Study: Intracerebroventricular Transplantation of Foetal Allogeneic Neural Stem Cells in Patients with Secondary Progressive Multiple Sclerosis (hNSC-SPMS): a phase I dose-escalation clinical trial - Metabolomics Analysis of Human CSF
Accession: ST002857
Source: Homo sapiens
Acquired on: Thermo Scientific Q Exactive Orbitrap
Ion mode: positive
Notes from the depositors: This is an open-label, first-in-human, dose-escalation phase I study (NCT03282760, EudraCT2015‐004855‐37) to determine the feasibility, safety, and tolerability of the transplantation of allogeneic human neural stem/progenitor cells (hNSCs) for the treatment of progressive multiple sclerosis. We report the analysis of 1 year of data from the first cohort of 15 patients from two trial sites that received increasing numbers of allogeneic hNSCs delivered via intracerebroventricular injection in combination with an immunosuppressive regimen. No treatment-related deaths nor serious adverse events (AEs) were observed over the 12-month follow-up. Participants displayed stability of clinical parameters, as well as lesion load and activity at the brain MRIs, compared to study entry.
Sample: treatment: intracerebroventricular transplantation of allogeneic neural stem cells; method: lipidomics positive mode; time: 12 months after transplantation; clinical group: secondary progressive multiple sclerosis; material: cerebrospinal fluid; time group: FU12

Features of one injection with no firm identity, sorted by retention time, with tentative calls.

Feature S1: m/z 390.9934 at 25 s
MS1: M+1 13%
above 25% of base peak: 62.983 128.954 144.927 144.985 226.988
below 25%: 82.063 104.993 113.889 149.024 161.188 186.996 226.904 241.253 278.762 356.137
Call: Reads as inorganic or metal-containing ion. Estimated probability 0.80.

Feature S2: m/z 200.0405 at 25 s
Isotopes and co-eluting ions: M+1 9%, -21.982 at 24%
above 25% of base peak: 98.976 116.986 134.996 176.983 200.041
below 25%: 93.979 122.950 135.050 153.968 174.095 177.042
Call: Reads as inorganic or metal-containing ion. Estimated probability 0.65.

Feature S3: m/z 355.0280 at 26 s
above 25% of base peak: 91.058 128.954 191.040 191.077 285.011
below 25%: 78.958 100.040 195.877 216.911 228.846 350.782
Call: Tentative formulas, best first: C16H13ClN2NaO2S+ (76% of fragment height). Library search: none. The spectrum may be mixed.

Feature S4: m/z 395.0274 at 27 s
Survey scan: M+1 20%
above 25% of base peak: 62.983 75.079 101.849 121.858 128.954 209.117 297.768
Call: Reads as inorganic or metal-containing ion. Estimated probability 0.65.

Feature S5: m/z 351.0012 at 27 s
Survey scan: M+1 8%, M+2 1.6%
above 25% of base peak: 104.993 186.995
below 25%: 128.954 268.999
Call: Likely salt cluster ion: C8H12O8Na5+. Estimated probability 0.97.

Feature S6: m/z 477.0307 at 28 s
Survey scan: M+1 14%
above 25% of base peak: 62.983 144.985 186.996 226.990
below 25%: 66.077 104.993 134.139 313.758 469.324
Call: Reads as inorganic or metal-containing ion. Estimated probability 0.80.

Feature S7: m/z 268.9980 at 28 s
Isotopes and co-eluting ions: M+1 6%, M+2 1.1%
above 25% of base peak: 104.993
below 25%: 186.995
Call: Likely salt cluster ion: C6H9O6Na4+. Estimated probability 0.97.

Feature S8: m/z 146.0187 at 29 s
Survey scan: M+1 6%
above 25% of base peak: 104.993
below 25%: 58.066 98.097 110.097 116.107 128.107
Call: Likely salt cluster ion: C4H6NO2Na2+. Estimated probability 0.97.

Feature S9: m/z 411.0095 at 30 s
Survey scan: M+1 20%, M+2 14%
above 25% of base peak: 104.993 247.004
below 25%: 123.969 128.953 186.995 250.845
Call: Tentative formulas, best first: C10H13N4O10P2+ (83% of fragment height). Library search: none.

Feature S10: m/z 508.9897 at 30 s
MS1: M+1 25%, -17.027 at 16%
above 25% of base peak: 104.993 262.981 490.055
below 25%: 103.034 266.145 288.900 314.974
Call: Reads as inorganic or metal-containing ion. This scan alone may not settle the call. Estimated probability 0.78.

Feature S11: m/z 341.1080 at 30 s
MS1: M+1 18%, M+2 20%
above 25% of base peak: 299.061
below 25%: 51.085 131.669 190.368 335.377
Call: Ion formula probably C12H21O11+. This scan alone may not settle the call. Estimated probability 0.71.
Fragment ions: 299.061 = C9H15O11+ (loss of C3H6)

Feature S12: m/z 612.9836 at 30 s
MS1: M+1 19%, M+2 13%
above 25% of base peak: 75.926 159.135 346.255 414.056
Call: Reads as inorganic or metal-containing ion. This scan alone may not settle the call. Estimated probability 0.78.

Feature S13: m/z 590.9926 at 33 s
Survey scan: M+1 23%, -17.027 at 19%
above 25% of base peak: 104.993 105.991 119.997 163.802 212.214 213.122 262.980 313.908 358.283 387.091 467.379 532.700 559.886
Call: Reads as inorganic or metal-containing ion. This scan alone may not settle the call. Estimated probability 0.78.

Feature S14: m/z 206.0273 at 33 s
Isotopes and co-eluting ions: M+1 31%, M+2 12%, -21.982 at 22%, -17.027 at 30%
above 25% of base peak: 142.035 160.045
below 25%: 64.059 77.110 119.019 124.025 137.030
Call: Likely magnesium adduct ion: MgC5H10O7+. Estimated probability 0.63.

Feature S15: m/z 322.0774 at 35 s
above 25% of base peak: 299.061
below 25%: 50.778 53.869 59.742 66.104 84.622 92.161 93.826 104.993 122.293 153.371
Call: Reads as siloxane background ion. Estimated probability 0.95.

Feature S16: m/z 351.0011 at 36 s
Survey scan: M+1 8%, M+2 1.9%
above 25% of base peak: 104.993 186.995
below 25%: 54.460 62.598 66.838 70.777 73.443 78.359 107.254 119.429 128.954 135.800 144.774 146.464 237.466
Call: Likely salt cluster ion: C8H12O8Na5+. Estimated probability 0.97.

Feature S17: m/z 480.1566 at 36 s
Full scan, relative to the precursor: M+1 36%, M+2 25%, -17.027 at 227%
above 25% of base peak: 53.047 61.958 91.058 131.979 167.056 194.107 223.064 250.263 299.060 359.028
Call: Reads as siloxane background ion. Estimated probability 0.95.

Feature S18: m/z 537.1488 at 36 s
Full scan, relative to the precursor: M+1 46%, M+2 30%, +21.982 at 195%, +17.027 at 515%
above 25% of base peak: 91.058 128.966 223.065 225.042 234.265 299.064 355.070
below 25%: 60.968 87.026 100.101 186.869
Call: Reads as siloxane background ion. This scan alone may not settle the call. Estimated probability 0.93.

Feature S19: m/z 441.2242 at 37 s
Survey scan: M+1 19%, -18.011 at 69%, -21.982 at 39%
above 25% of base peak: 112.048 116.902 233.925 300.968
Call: Ion formula probably C24H34NaO6+. This scan alone may not settle the call. Some main peaks are unassigned, so the spectrum may be mixed.

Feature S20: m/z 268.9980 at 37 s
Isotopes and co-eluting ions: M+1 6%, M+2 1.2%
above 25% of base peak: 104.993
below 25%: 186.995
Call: Likely salt cluster ion: C6H9O6Na4+. Estimated probability 0.97.

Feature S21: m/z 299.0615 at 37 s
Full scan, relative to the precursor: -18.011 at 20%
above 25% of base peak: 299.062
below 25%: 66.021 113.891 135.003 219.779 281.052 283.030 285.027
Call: Ion formula probably C12H16N2O3PS+. This scan alone may not settle the call. Estimated probability 0.72.
Fragment ions: 299.062 = C12H16N2O3PS+ (precursor); 283.030 = C11H12N2O3PS+ (loss of CH4); 66.021 = C3H2N2+•

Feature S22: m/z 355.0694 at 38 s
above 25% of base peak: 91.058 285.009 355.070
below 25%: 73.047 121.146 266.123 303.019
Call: Reads as siloxane background ion. Estimated probability 0.95.
